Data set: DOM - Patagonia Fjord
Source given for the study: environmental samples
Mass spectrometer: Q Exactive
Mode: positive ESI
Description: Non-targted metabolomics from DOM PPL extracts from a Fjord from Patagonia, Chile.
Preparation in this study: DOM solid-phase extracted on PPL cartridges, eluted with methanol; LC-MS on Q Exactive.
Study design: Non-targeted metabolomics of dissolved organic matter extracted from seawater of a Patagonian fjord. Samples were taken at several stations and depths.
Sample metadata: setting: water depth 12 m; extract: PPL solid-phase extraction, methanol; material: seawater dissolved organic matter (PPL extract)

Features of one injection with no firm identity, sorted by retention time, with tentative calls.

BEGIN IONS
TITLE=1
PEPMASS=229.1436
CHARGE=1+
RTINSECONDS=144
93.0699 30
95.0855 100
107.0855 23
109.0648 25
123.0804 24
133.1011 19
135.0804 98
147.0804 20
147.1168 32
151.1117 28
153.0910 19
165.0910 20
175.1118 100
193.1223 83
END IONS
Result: Neutral losses: 2 H2O to 193.1223, 3 H2O to 175.1118. Fragments with one fitting formula: 151.1117 C10H15O+, 109.0648 C7H9O+, 107.0855 C8H11+, 95.0855 C7H11+, 93.0699 C7H9+.

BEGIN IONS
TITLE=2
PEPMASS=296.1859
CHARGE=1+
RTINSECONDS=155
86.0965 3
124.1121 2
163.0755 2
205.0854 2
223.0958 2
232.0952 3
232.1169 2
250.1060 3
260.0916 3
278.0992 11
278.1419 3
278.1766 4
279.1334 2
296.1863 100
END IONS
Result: Ion formula C16H26NO4+; adduct and structure open.

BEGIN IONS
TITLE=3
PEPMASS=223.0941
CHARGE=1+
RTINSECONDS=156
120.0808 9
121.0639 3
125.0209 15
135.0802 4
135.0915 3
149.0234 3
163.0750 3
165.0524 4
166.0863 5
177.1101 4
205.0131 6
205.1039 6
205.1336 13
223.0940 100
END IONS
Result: Fragments with one fitting formula: 120.0808 C8H10N+. Commonly read as 120.0808 (phenylalanine immonium), though other structures fit.

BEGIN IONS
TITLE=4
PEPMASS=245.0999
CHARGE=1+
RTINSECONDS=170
95.0492 10 C6H7O+
95.0856 8 C7H11+
97.0284 6 C5H5O2+
109.0648 14 C7H9O+
111.0441 6 C6H7O2+
111.0804 5 C7H11O+
127.0753 3 C7H11O2+
149.0962 8
151.0754 30 C9H11O2+ loss of H7NaO4
167.1067 10
169.0860 7 C9H13O3+ loss of H5NaO3
191.1066 5
209.1174 8
245.0998 100 C9H18NaO6+ (precursor)
END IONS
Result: C9H18NaO6+; most likely C9H18O6 as [M+Na]+. No structure assigned. Another ion of the same compound would help confirm this.

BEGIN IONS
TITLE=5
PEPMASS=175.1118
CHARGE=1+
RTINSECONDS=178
87.0442 10
97.0649 39 C6H9O+ loss of C6H6
98.0682 73
105.0700 29 C8H9+ loss of C4H6O
112.0838 17
119.0856 17 C9H11+ loss of C3H4O
133.1011 16
140.0788 11
142.0777 9 C11H10+•
147.0805 14 C10H11O+ loss of C2H4
147.1169 19 C11H15+ loss of CO
157.1016 16 C12H13+ loss of H2O
160.0882 10 C11H12O+•
175.1119 100 C12H15O+ (precursor)
END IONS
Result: Ion formula C12H15O+; adduct and structure open.

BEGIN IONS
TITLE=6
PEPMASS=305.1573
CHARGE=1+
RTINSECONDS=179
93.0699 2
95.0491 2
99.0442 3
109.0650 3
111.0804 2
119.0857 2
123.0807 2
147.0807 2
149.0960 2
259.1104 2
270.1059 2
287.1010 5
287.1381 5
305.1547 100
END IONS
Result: Fragments with one fitting formula: 119.0857 C9H11+, 111.0804 C7H11O+, 109.0650 C7H9O+, 99.0442 C5H7O2+, 95.0491 C6H7O+, 93.0699 C7H9+.

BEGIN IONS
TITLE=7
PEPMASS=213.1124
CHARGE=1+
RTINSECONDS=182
93.0700 19 C7H9+
95.0492 65 C6H7O+
99.0441 100 C5H7O2+
107.0856 27 C8H11+
109.0649 25 C7H9O+
111.0805 35 C7H11O+
123.0805 21
135.0804 25
149.0962 23
153.0910 56 C9H13O2+ loss of C2H4O2
167.1066 14 C10H15O2+ loss of CH2O2
177.0911 28 C11H13O2+ loss of 2 H2O
195.1013 31 C11H15O3+ loss of H2O
213.1114 40 C11H17O4+ (precursor)
END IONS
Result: Ion formula C11H17O4+; adduct and structure open. A better scan would help confirm this.

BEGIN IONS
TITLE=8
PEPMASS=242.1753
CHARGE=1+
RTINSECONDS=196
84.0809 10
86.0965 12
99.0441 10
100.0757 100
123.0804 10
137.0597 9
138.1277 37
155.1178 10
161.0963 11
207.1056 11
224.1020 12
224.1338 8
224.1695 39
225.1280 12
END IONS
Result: Fragments with one fitting formula: 138.1277 C9H16N+, 100.0757 C5H10NO+, 99.0441 C5H7O2+, 86.0965 C5H12N+, 84.0809 C5H10N+.
